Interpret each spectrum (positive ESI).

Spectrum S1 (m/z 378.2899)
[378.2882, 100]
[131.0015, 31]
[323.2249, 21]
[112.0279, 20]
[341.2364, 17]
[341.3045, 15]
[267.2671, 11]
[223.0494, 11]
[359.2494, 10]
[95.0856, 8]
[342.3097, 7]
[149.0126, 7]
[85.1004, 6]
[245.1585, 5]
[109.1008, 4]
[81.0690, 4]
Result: By mass alone: 109.1008 C8H13+, 95.0856 C7H11+. Elutes at 973 s.

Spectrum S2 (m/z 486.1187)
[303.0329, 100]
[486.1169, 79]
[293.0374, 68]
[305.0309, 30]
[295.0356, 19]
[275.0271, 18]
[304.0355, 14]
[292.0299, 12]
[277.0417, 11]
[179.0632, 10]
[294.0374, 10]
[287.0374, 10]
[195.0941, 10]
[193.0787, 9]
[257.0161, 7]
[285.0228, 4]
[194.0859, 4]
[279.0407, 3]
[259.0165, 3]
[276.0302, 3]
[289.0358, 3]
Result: Ranked ion formulas (unconfirmed): C19H24N3O10S+ (score 0.53, explains 93%). If right, neutral C19H23N3O10S, [M+H]+. If C19H24N3O10S+: assigned ions: 293.0374 C16H9N2O2S+, 292.0299 C9H10NO10+, 287.0374 C15H11O4S+, 195.0941 C10H15N2S+, 193.0787 C10H13N2S+, 179.0632 C9H11N2S+. Elutes at 1088 s.

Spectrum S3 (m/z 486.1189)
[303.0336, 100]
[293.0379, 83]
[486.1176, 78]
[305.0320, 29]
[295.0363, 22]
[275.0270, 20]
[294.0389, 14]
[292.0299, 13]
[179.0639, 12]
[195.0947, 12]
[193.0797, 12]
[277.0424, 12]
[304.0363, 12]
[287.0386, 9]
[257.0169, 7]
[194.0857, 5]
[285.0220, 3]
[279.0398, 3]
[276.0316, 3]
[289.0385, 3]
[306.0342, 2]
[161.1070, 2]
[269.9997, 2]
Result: Ranked ion formulas (unconfirmed): C19H24N3O10S+ (score 0.50, explains 95%). If right, neutral C19H23N3O10S, [M+H]+. If C19H24N3O10S+: assigned ions: 305.0320 C11H13O8S+, 303.0336 C11H11O10+, 293.0379 C16H9N2O2S+, 292.0299 C9H10NO10+, 287.0386 C11H11O9+, 277.0424 C16H9N2OS+, 195.0947 C10H15N2S+, 193.0797 C10H13N2S+, 179.0639 C9H11N2S+. Elutes at 1086 s.

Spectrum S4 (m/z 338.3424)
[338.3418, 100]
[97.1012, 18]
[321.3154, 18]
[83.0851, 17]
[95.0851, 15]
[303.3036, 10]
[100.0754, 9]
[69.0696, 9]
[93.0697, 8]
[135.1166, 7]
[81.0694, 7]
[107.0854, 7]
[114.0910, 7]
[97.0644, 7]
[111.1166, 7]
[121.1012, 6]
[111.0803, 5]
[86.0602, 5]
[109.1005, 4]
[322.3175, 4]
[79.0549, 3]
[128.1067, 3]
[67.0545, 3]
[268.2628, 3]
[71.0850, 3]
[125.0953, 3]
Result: Ion C22H44NO+, likely [M+H]+ of C22H43NO; structure open. Class: Fatty Acyls. Elutes at 1084 s.
Peaks:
- 338.3418 C22H44NO+ (precursor)
- 321.3154 C22H41O+ (NH3 lost)
- 303.3036 C22H39+ (H2O + NH3 lost)
- 268.2628 C17H34NO+ (C5H10 lost)
- 135.1166 C10H15+
- 128.1067 C7H14NO+
- 125.0953 C8H13O+
- 121.1012 C9H13+
- 114.0910 C6H12NO+
- 111.1166 C8H15+
- 111.0803 C7H11O+
- 109.1005 C8H13+
- 107.0854 C8H11+
- 100.0754 C5H10NO+
- 97.1012 C7H13+
- 97.0644 C6H9O+
- 95.0851 C7H11+
- 93.0697 C7H9+
- 86.0602 C4H8NO+
- 83.0851 C6H11+
- 81.0694 C6H9+
- 79.0549 C6H7+
- 71.0850 C5H11+
- 69.0696 C5H9+
- 67.0545 C5H7+

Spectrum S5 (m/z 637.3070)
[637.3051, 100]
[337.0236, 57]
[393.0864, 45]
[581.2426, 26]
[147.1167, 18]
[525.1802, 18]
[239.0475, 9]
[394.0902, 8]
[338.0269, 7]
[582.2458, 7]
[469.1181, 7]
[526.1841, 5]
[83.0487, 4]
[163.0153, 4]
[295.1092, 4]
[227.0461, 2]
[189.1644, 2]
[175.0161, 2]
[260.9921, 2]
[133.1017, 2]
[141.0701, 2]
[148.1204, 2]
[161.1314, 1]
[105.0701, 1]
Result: Best ion formula, uncertain: C33H51O8P2+. Elutes at 941 s.
Possible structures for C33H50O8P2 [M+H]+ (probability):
- CC(C)(C)c1ccc(OP2(=O)OCC3(CO2)COP(=O)(Oc2ccc(C(C)(C)C)cc2C(C)(C)C)OC3)c(C(C)(C)C)c1 (0.47)
- something else (0.53)
Peaks:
- 637.3051 C33H51O8P2+ (precursor)
- 581.2426 C29H43O8P2+ (C4H8 lost)
- 525.1802 C25H35O8P2+
- 469.1181 C21H27O8P2+
- 393.0864 C15H23O8P2+
- 337.0236 C11H15O8P2+
- 295.1092 C15H20O4P+
- 239.0475 C11H12O4P+
- 227.0461 C10H12O4P+
- 163.0153 C5H8O4P+
- 147.1167 C11H15+
- 83.0487 C5H7O+

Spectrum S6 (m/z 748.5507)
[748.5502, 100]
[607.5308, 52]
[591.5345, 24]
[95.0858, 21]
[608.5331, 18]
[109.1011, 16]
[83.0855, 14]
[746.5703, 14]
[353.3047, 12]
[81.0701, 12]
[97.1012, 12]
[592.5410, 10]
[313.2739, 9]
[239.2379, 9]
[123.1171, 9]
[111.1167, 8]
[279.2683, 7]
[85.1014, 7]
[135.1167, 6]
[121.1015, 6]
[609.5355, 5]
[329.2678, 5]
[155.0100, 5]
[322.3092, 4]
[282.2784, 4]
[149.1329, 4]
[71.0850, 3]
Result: Best ion formula, uncertain: C40H79NO9P+. Elutes at 1085 s.
Peaks:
- 748.5502 C40H79NO9P+ (precursor)
- 607.5308 C38H71O5+
- 592.5410 C34H75NO4P+
- 591.5345 C38H71O4+
- 353.3047 C22H41O3+
- 329.2678 C19H37O4+
- 322.3092 C21H40NO+
- 313.2739 C19H37O3+
- 282.2784 C18H36NO+
- 279.2683 C19H35O+
- 155.0100 C3H8O5P+
- 149.1329 C11H17+
- 135.1167 C10H15+
- 123.1171 C9H15+
- 121.1015 C9H13+
- 111.1167 C8H15+
- 109.1011 C8H13+
- 97.1012 C7H13+
- 95.0858 C7H11+
- 85.1014 C6H13+
- 83.0855 C6H11+
- 81.0701 C6H9+
- 71.0850 C5H11+

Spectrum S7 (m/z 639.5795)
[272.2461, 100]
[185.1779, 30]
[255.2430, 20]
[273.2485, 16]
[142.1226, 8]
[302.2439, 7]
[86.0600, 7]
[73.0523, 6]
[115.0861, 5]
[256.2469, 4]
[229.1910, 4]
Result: By mass alone: 142.1226 C8H16NO+, 115.0861 C5H11N2O+, 86.0600 C4H8NO+. Elutes at 1072 s.

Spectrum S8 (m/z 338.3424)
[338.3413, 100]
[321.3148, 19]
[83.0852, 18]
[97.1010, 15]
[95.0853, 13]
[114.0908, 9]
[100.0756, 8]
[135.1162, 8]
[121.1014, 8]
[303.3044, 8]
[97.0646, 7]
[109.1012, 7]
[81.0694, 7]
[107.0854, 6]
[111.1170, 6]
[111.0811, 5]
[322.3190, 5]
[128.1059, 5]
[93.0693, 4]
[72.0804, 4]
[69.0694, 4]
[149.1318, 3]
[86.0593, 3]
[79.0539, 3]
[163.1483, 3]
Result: Ion C22H44NO+, likely [M+H]+ of C22H43NO; structure open. Elutes at 1081 s.
Peaks:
- 338.3413 C22H44NO+ (precursor)
- 321.3148 C22H41O+ (NH3 lost)
- 303.3044 C22H39+ (H2O + NH3 lost)
- 163.1483 C12H19+
- 149.1318 C11H17+
- 135.1162 C10H15+
- 128.1059 C7H14NO+
- 121.1014 C9H13+
- 114.0908 C6H12NO+
- 111.1170 C8H15+
- 111.0811 C7H11O+
- 109.1012 C8H13+
- 107.0854 C8H11+
- 100.0756 C5H10NO+
- 97.1010 C7H13+
- 97.0646 C6H9O+
- 95.0853 C7H11+
- 93.0693 C7H9+
- 86.0593 C4H8NO+
- 83.0852 C6H11+
- 81.0694 C6H9+
- 79.0539 C6H7+
- 72.0804 C4H10N+
- 69.0694 C5H9+

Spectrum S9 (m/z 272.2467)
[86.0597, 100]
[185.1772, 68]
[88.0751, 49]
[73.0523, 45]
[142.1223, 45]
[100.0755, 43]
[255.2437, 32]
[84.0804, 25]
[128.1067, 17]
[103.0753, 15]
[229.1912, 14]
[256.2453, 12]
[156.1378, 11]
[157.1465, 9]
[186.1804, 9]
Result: Unassigned. Elutes at 1091 s.

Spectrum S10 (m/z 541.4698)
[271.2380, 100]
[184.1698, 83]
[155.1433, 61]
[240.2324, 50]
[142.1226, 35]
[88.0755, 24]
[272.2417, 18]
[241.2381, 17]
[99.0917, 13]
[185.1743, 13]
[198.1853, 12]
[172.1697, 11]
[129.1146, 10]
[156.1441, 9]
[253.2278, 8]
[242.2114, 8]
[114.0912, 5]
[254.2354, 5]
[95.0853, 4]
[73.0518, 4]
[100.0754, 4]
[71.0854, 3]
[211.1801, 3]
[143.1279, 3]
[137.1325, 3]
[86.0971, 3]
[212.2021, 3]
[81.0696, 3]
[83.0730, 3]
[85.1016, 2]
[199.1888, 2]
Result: Possibly a dimer of the ion at 271.2380. Ranked ion formulas (unconfirmed): C30H61N4O4+ (score 0.27, explains 88%). By mass alone: 172.1697 C10H22NO+, 155.1433 C10H19O+, 142.1226 C8H16NO+, 114.0912 C6H12NO+, 99.0917 C5H11N2+, 88.0755 C4H10NO+. Elutes at 1025 s.

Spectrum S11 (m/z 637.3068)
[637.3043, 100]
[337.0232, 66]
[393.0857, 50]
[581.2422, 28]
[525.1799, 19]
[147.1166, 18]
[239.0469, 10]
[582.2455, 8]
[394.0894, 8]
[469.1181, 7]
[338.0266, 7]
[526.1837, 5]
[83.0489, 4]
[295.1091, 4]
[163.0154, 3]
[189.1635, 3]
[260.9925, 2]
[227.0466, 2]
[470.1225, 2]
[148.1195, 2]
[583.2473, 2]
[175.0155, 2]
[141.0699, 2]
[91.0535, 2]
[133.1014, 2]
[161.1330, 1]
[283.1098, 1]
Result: Best ion formula, uncertain: C33H51O8P2+. Elutes at 942 s.
Possible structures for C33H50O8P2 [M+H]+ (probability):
- CC(C)(C)c1ccc(OP2(=O)OCC3(CO2)COP(=O)(Oc2ccc(C(C)(C)C)cc2C(C)(C)C)OC3)c(C(C)(C)C)c1 (0.47)
- something else (0.53)
Peaks:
- 637.3043 C33H51O8P2+ (precursor)
- 581.2422 C29H43O8P2+ (C4H8 lost)
- 525.1799 C25H35O8P2+
- 469.1181 C21H27O8P2+
- 393.0857 C15H23O8P2+
- 337.0232 C11H15O8P2+
- 295.1091 C15H20O4P+
- 239.0469 C11H12O4P+
- 189.1635 C14H21+
- 163.0154 C5H8O4P+
- 147.1166 C11H15+
- 83.0489 C5H7O+

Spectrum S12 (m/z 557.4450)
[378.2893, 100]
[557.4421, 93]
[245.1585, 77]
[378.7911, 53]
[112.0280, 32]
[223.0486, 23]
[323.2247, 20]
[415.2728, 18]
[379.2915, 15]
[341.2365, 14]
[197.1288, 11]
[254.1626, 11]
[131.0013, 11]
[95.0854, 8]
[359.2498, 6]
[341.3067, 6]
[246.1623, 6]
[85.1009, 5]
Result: By mass alone: 95.0854 C7H11+, 85.1009 C6H13+. Elutes at 975 s.

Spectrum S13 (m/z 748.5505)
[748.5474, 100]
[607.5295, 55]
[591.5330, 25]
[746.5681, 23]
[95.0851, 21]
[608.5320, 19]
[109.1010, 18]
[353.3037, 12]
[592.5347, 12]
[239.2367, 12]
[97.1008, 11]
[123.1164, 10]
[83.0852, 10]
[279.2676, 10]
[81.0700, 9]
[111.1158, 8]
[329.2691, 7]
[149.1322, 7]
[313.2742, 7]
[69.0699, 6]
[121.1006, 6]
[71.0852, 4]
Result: Best ion formula, uncertain: C40H79NO9P+. Elutes at 1039 s.
Peaks:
- 748.5474 C40H79NO9P+ (precursor)
- 607.5295 C38H71O5+
- 591.5330 C38H71O4+
- 353.3037 C22H41O3+
- 329.2691 C19H37O4+
- 313.2742 C19H37O3+
- 279.2676 C19H35O+
- 239.2367 C16H31O+
- 149.1322 C11H17+
- 123.1164 C9H15+
- 121.1006 C9H13+
- 111.1158 C8H15+
- 109.1010 C8H13+
- 97.1008 C7H13+
- 95.0851 C7H11+
- 83.0852 C6H11+
- 81.0700 C6H9+
- 71.0852 C5H11+
- 69.0699 C5H9+

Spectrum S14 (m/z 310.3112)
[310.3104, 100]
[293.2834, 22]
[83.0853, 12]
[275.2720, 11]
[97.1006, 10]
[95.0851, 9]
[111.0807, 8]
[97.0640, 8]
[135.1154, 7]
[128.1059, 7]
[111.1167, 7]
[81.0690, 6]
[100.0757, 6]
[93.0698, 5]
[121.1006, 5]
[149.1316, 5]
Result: Probably FA 20:1 amide, C20H39NO, as [M+H]+. Elutes at 979 s.
Peaks:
- 310.3104 C20H40NO+ (precursor)
- 293.2834 C20H37O+ (NH3 lost)
- 149.1316 C11H17+
- 121.1006 C9H13+
- 111.1167 C8H15+
- 111.0807 C7H11O+
- 100.0757 C5H10NO+
- 97.1006 C7H13+
- 97.0640 C6H9O+
- 95.0851 C7H11+
- 93.0698 C7H9+
- 83.0853 C6H11+
- 81.0690 C6H9+

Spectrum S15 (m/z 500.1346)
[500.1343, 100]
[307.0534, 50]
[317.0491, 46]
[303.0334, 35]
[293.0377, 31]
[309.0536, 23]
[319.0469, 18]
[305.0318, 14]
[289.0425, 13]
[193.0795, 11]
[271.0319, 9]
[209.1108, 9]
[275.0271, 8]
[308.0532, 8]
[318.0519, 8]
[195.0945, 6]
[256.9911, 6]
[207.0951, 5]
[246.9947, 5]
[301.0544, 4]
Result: Ranked ion formulas (unconfirmed): C20H26N3O10S+ (score 0.48, explains 97%). Elutes at 1102 s.

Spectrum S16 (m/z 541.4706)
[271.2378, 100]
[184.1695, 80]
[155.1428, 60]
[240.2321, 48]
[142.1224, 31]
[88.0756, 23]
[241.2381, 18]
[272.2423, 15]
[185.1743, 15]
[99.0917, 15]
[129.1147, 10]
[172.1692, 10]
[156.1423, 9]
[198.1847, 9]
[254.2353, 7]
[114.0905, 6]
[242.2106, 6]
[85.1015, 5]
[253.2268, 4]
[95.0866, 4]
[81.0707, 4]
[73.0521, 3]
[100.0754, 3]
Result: Possibly a dimer of the ion at 271.2378. By mass alone: 172.1692 C10H22NO+, 155.1428 C10H19O+, 142.1224 C8H16NO+, 99.0917 C5H11N2+, 88.0756 C4H10NO+, 85.1015 C6H13+. Elutes at 1024 s.

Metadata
Species: Burkholderia
Acquired on: impact
Sample metadata: medium: LB; genotype: wild type; extract: solid-phase extraction; strain: Burkholderia cenocepacia K56-2
Title: Burkholderia trimethoprim LB
Keywords: Burkholderia, Trimethoprim
